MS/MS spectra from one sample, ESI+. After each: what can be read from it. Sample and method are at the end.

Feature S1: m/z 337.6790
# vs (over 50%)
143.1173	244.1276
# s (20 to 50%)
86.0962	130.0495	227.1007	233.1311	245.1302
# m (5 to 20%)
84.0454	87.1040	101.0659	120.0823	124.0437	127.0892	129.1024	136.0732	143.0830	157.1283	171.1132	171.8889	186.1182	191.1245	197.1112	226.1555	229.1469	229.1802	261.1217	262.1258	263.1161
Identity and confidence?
Fragments with one fitting formula: 130.0495 C5H8NO3+, 129.1024 C6H13N2O+, 86.0962 C5H12N+, 84.0454 C4H6NO+. Possible markers: 86.0962 (leucine or isoleucine immonium), 84.0454 (glutamate or glutamine fragment). Eluted at 142 s.

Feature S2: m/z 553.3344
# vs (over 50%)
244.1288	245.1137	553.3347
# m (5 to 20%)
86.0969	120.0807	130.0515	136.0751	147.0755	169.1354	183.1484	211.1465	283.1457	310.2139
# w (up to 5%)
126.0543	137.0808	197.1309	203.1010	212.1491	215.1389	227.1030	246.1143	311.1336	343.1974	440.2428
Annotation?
[M+H]+ of C26H44N6O7; a weak lead is CC(C)CC(N)C(=O)N1CCCC1C(=O)NC(C(=O)N1CCCC1C(=O)NC(CCC(N)=O)C(=O)O)C(C)C or something close to it. (p = 0.58). Eluted at 144 s.
Fragment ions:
  86.0969 = C5H12N+
  120.0807 = C8H10N+
  136.0751 = C8H10NO+
  147.0755 = C5H11N2O3+
  183.1484 = C10H19N2O+
  211.1465 = C16H19+
  244.1288 = C10H18N3O4+
  283.1457 = C22H19+
  343.1974 = C15H27N4O5+
  553.3347 = precursor
Structure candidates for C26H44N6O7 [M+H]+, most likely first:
  CC(C)CC(N)C(=O)N1CCCC1C(=O)NC(C(=O)N1CCCC1C(=O)NC(CCC(N)=O)C(=O)O)C(C)C 58%
  CCC(C)C(N)C(=O)N1CCCC1C(=O)NC(C(=O)N1CCCC1C(=O)NC(CCC(N)=O)C(=O)O)C(C)C (in silico) 5%
  not listed 37%

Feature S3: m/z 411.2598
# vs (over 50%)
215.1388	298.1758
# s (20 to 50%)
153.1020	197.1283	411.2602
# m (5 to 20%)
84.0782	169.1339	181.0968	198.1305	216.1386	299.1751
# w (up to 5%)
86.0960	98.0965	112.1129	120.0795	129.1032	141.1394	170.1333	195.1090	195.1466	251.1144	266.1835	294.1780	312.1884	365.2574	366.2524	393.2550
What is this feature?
Ion C20H35N4O5+, likely [M+H]+ of C20H34N4O5; structure open. (p = 0.84). Eluted at 146 s.
Fragment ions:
  86.0960 = C5H12N+
  120.0795 = C8H10N+
  141.1394 = C8H17N2+
  153.1020 = C8H13N2O+
  169.1339 = C9H17N2O+
  181.0968 = C9H13N2O2+
  197.1283 = C10H17N2O2+
  215.1388 = C10H19N2O3+
  216.1386 = C14H18NO+
  298.1758 = C14H24N3O4+
  299.1751 = C18H23N2O2+
  411.2602 = precursor

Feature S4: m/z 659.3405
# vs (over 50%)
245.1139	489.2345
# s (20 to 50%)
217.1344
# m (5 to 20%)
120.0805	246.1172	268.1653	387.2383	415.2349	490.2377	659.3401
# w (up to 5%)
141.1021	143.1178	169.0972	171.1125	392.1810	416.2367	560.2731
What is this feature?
Likely CC(NC(=O)C(N)C(C)C)C(=O)N1CCCC1C(=O)NC(Cc1ccccc1)C(=O)N1CCCC1C(=O)NC(CCC(=O)O)C(=O)O or a close isomer (C32H46N6O9, [M+H]+). Class: Carboxylic acids and derivatives. (p = 0.79). Eluted at 151 s.
Fragment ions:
  120.0805 = C8H10N+
  143.1178 = C7H15N2O+
  169.0972 = C8H13N2O2+
  171.1125 = C8H15N2O2+
  217.1344 = C13H17N2O+
  268.1653 = C13H22N3O3+
  659.3401 = precursor
Structure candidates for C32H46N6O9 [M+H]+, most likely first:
  CC(NC(=O)C(N)C(C)C)C(=O)N1CCCC1C(=O)NC(Cc1ccccc1)C(=O)N1CCCC1C(=O)NC(CCC(=O)O)C(=O)O 79%
  not listed 21%

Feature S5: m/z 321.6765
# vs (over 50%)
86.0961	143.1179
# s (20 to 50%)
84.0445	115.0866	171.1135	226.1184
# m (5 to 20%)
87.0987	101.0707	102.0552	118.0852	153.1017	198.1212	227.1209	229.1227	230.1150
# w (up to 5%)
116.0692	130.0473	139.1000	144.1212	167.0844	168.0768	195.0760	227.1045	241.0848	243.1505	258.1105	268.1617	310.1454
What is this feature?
Fragments with one fitting formula: 118.0852 C5H12NO2+, 115.0866 C5H11N2O+, 102.0552 C4H8NO2+, 101.0707 C4H9N2O+, 86.0961 C5H12N+, 84.0445 C4H6NO+. Possible markers: 86.0961 (leucine or isoleucine immonium), 84.0445 (glutamate or glutamine fragment). Eluted at 146 s.

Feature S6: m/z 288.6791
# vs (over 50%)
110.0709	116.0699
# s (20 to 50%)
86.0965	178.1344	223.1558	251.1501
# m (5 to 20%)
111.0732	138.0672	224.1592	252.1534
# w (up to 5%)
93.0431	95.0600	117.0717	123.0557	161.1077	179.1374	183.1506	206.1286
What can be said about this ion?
Fragments with one fitting formula: 86.0965 C5H12N+. Possible markers: 86.0965 (leucine or isoleucine immonium). Eluted at 150 s.

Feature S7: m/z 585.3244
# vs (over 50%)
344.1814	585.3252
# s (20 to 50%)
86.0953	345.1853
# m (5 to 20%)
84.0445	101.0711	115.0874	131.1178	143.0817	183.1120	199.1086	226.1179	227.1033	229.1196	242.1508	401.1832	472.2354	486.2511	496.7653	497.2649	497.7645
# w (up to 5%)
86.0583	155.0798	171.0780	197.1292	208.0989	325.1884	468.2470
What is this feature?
Ion C26H45N6O9+, likely [M+H]+ of C26H44N6O9; structure open. (p = 0.77). Eluted at 142 s.
Fragment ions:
  84.0445 = C4H6NO+
  86.0953 = C5H12N+
  101.0711 = C4H9N2O+
  115.0874 = C5H11N2O+
  131.1178 = C6H15N2O+
  143.0817 = C6H11N2O2+
  183.1120 = C9H15N2O2+
  197.1292 = C10H17N2O2+
  199.1086 = C9H15N2O3+
  226.1179 = C10H16N3O3+
  229.1196 = C11H13N6+
  344.1814 = C15H26N3O6+
  472.2354 = C20H34N5O8+
  486.2511 = C21H36N5O8+
  497.2649 = C26H35N5O5+•
  585.3252 = precursor

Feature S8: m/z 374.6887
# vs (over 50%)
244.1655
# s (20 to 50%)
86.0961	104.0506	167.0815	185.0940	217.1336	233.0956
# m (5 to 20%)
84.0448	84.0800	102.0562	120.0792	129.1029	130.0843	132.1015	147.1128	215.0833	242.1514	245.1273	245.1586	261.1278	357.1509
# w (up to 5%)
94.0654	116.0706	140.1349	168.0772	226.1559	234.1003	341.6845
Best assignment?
Fragments with one fitting formula: 129.1029 C6H13N2O+, 86.0961 C5H12N+, 84.0800 C5H10N+, 84.0448 C4H6NO+. Possible markers: 86.0961 (leucine or isoleucine immonium). Eluted at 147 s.

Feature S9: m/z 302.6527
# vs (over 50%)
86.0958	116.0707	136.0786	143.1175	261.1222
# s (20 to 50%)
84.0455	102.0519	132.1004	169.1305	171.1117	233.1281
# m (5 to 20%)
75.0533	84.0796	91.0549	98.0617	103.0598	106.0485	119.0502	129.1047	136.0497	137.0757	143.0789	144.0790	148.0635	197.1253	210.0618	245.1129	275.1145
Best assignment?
Fragments with one fitting formula: 91.0549 C7H7+, 86.0958 C5H12N+, 84.0796 C5H10N+. Possible markers: 86.0958 (leucine or isoleucine immonium). Eluted at 144 s.

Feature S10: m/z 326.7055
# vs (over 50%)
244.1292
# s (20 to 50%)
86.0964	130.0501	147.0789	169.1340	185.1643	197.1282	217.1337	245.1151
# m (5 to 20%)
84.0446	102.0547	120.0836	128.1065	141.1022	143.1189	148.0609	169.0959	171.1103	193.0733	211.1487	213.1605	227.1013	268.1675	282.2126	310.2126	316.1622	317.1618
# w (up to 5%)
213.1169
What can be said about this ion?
Fragments with one fitting formula: 102.0547 C4H8NO2+, 86.0964 C5H12N+, 84.0446 C4H6NO+. Possible markers: 86.0964 (leucine or isoleucine immonium), 84.0446 (glutamate or glutamine fragment). Eluted at 150 s.

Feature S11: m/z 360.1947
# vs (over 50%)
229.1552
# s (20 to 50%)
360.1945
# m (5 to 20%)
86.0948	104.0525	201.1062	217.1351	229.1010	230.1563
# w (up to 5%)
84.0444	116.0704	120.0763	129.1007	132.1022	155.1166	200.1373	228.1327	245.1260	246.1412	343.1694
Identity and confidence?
Ion C16H30N3O4S+, likely [M+H]+ of C16H29N3O4S; structure open. (p = 0.92). Eluted at 145 s.
Fragment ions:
  104.0525 = C4H10NS+
  200.1373 = C9H18N3O2+
  201.1062 = C9H17N2OS+
  217.1351 = C10H21N2OS+
  229.1010 = C10H17N2O2S+
  229.1552 = C11H21N2O3+
  360.1945 = precursor
Structure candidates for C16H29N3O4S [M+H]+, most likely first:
  Met-Pro-Ile, CCC(C)C(NC(=O)C1CCCN1C(=O)C(N)CCSC)C(=O)O 26%
  Met-Pro-Leu, CSCCC(N)C(=O)N1CCCC1C(=O)NC(CC(C)C)C(=O)O 21%
  not listed 53%

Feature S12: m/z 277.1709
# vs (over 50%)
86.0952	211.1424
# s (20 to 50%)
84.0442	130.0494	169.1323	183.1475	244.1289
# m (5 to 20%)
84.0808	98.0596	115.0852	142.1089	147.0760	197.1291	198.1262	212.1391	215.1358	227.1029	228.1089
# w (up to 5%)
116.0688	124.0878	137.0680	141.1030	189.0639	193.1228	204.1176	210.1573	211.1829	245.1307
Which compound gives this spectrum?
Fragments with one fitting formula: 86.0952 C5H12N+, 84.0808 C5H10N+, 84.0442 C4H6NO+. Possible markers: 86.0952 (leucine or isoleucine immonium), 84.0442 (glutamate or glutamine fragment). Eluted at 143 s.

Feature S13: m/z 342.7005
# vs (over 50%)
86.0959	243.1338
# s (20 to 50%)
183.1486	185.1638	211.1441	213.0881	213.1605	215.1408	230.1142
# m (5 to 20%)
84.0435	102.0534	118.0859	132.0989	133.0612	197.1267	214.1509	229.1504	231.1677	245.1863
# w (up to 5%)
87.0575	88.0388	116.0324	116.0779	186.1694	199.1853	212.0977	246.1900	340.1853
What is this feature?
Fragments with one fitting formula: 118.0859 C5H12NO2+, 86.0959 C5H12N+. Possible markers: 86.0959 (leucine or isoleucine immonium). Eluted at 152 s.

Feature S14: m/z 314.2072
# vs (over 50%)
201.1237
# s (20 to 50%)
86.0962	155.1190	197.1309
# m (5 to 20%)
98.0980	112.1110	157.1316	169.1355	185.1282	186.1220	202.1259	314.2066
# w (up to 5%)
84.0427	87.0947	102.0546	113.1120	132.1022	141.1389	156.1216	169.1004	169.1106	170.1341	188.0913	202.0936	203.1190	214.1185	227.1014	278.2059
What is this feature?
Composition C15H28N3O4+; not identified further. Class: Carboxylic acids and derivatives. This scan alone may not settle the call. (p = 0.97). Eluted at 145 s.
Fragment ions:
  86.0962 = C5H12N+
  112.1110 = C7H14N+
  132.1022 = C6H14NO2+
  185.1282 = C9H17N2O2+
  186.1220 = C8H16N3O2+
  201.1237 = C9H17N2O3+
  314.2066 = precursor

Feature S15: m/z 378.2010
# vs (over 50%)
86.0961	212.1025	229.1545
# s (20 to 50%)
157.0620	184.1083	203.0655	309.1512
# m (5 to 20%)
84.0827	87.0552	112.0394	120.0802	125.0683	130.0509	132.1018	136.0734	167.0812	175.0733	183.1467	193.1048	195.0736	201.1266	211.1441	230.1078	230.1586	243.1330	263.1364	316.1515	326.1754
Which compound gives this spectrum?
Likely magnesium adduct ion: MgC18H30N2O5+. (p = 0.60). Eluted at 153 s.

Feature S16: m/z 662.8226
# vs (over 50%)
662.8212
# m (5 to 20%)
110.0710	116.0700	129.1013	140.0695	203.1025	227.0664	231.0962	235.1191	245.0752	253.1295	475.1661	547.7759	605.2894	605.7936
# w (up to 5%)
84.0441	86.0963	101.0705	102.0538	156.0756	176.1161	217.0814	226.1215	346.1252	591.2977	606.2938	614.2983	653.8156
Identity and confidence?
Fragments with one fitting formula: 116.0700 C5H10NO2+, 102.0538 C4H8NO2+, 101.0705 C4H9N2O+, 86.0963 C5H12N+, 84.0441 C4H6NO+. Possible markers: 86.0963 (leucine or isoleucine immonium), 84.0441 (glutamate or glutamine fragment). Eluted at 142 s.

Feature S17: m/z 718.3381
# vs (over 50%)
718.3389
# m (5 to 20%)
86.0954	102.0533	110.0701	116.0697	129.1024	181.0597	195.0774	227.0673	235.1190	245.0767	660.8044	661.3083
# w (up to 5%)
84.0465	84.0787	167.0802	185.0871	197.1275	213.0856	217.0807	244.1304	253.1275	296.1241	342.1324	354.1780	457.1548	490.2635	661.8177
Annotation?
Fragments with one fitting formula: 116.0697 C5H10NO2+, 86.0954 C5H12N+. Possible markers: 86.0954 (leucine or isoleucine immonium). Eluted at 148 s.

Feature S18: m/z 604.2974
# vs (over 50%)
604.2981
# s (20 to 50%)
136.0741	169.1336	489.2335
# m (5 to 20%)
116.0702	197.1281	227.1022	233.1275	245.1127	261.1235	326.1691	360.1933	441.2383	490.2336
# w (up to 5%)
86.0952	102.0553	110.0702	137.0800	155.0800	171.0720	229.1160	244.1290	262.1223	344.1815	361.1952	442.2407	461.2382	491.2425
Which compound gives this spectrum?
Likely beta-casochemotide-1, CC(C)C(NC(=O)C1CCCN1C(=O)C(N)Cc1ccc(O)cc1)C(=O)NC(CCC(=O)O)C(=O)N1CCCC1C(=O)O or a close isomer (C29H41N5O9, [M+H]+). Class: Polypeptides. (p = 0.76). Eluted at 145 s.
Fragment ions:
  86.0952 = C5H12N+
  102.0553 = C4H8NO2+
  110.0702 = C5H8N3+
  116.0702 = C5H10NO2+
  169.1336 = C9H17N2O+
  197.1281 = C10H17N2O2+
  227.1022 = C10H15N2O4+
  233.1275 = C13H17N2O2+
  244.1290 = C10H18N3O4+
  245.1127 = C10H17N2O5+
  261.1235 = C14H17N2O3+
  262.1223 = C18H16NO+
  326.1691 = C15H24N3O5+
  344.1815 = C15H26N3O6+
  441.2383 = C25H33N2O5+
  461.2382 = C23H33N4O6+
  489.2335 = C24H33N4O7+
  490.2336 = C28H32N3O5+
  604.2981 = precursor
Structure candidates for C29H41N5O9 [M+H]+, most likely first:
  beta-casochemotide-1, CC(C)C(NC(=O)C1CCCN1C(=O)C(N)Cc1ccc(O)cc1)C(=O)NC(CCC(=O)O)C(=O)N1CCCC1C(=O)O 76%
  not listed 24%

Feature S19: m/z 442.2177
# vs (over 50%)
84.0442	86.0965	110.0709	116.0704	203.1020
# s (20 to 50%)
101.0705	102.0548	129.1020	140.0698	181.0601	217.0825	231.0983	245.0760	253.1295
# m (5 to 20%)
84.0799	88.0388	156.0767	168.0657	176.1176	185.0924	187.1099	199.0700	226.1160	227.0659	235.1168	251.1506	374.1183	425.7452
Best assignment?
Candidate ion formulas, none certain: C20H32N3O8+, score 0.13. Fragments with one fitting formula: 168.0657 C8H10NO3+, 116.0704 C5H10NO2+, 102.0548 C4H8NO2+, 101.0705 C4H9N2O+, 88.0388 C3H6NO2+, 86.0965 C5H12N+, 84.0799 C5H10N+, 84.0442 C4H6NO+. Possible markers: 86.0965 (leucine or isoleucine immonium), 84.0799 (lysine or pipecolate immonium), 84.0442 (glutamate or glutamine fragment). Eluted at 142 s.

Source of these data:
Source given for the study: Homo sapiens
Instrument: maXis
Extract: SPE, 100% methanol elution
Strain: Actinomyces odontolyticus F0309
Setting: aerobic
Medium: brain heart infusion broth
Method: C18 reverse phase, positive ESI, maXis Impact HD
Material: culture supernatant
Project: HMP cultures full set
Keywords: bacteria, cultures, gut
